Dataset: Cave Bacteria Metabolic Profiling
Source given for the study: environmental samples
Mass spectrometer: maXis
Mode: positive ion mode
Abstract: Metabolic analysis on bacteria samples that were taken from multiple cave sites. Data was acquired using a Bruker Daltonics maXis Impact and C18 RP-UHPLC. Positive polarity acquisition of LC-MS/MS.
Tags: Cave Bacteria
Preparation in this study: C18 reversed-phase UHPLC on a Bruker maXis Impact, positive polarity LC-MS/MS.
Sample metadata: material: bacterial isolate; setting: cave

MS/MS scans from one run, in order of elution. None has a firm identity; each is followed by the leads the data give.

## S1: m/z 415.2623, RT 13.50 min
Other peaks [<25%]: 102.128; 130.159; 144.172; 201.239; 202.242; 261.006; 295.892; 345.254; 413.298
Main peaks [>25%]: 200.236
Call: Small ions: 130.159 C8H20N+, 102.128 C6H16N+.

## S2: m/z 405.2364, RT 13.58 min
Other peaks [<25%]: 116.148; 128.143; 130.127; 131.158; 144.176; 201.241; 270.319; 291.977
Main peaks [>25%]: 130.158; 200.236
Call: Small ions: 144.176 C9H22N+, 130.158 C8H20N+, 128.143 C8H18N+.

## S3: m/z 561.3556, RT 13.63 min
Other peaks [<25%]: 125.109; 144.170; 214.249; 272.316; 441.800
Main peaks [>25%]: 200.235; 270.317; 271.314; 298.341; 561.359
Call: Small ions: 125.109 C7H13N2+.

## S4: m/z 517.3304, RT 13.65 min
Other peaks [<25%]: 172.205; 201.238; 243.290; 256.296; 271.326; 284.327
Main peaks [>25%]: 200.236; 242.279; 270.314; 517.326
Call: Small ions: 172.205 C11H26N+.

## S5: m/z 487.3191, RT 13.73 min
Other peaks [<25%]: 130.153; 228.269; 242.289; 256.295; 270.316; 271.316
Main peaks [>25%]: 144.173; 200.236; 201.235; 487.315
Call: Formula candidates: C25H47N2O5S+ (65% of fragment height). Small ions: 144.173 C9H22N+.

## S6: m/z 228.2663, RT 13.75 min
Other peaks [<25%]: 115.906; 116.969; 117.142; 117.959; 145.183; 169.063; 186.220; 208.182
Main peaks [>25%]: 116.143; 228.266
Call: Ion formula probably C15H34N+. A better scan would help confirm this.

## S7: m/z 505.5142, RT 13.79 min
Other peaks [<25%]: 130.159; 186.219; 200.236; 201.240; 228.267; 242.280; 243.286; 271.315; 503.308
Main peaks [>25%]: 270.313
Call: Formula candidates: C33H65N2O+ (38% of fragment height).

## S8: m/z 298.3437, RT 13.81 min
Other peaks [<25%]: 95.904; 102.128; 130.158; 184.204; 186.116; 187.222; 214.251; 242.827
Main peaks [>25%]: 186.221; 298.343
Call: Formula candidates: C20H44N+ (45% of fragment height). Small ions: 102.128 C6H16N+.

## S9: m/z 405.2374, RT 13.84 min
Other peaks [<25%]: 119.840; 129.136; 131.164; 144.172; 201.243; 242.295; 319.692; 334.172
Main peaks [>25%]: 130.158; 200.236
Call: Small ions: 130.158 C8H20N+.

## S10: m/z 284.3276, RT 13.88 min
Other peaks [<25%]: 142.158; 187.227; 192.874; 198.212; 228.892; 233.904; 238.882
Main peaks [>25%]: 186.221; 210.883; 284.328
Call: Small ions: 142.158 C9H20N+.

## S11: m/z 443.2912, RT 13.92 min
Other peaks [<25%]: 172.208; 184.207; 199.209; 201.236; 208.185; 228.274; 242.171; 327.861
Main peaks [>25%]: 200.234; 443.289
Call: Small ions: 172.208 C11H26N+.
